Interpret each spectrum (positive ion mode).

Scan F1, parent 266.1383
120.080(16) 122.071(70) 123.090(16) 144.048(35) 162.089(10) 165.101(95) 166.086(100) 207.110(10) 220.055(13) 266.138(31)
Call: Ion formula probably C14H20NO4+. Much of the strong signal is not assigned to this ion. It comes off at 49 s.

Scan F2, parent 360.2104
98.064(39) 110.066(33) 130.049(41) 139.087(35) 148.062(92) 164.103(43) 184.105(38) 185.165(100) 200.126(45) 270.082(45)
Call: Ion formula probably C16H30N3O6+. This scan alone may not settle the call. It comes off at 52 s.

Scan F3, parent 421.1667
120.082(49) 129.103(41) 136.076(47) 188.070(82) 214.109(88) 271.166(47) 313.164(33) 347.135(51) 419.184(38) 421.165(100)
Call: Low-mass fragments fit 136.076 C8H10NO+, 129.103 C6H13N2O+, 120.082 C8H10N+. Commonly read as 136.076 (tyrosine immonium), 120.082 (phenylalanine immonium), though other structures fit. Formula: undetermined. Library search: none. It comes off at 55 s.

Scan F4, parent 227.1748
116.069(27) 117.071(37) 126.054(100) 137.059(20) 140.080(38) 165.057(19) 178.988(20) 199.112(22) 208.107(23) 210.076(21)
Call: Low-mass fragments fit 116.069 C5H10NO2+. Formula: undetermined. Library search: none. It comes off at 85 s.

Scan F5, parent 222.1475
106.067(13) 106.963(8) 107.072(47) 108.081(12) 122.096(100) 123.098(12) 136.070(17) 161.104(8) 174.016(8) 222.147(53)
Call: Ion formula probably C13H20NO2+. It comes off at 89 s.
Peak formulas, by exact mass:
108.081 C7H10N+
122.096 C8H12N+
222.147 C13H20NO2+ precursor

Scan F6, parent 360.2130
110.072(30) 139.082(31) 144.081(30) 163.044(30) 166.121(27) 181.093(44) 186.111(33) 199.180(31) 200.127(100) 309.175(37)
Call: Ion formula probably C16H30N3O6+. The call may need more than this one scan. It comes off at 91 s.
Peak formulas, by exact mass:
144.081 C10H10N+
166.121 C10H16NO+
186.111 C9H16NO3+
199.180 C11H23N2O+
200.127 C10H18NO3+

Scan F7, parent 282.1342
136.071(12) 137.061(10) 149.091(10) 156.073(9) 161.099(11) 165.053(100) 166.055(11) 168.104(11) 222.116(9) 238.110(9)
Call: Ion formula probably C14H20NO5+. It comes off at 92 s.
Peak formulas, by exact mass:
165.053 C9H9O3+

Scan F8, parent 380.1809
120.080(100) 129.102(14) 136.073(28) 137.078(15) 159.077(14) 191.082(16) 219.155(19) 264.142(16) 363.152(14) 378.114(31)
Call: Ion formula probably C18H26N3O6+. It comes off at 95 s.
Peak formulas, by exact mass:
120.080 C8H10N+
129.102 C6H13N2O+
159.077 C6H11N2O3+
191.082 C10H11N2O2+
264.142 C11H22NO6+
363.152 C18H23N2O6+ (loss of NH3)

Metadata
The study covers: Homo sapiens, Rattus norvegicus
MS platform: maXis
Preparation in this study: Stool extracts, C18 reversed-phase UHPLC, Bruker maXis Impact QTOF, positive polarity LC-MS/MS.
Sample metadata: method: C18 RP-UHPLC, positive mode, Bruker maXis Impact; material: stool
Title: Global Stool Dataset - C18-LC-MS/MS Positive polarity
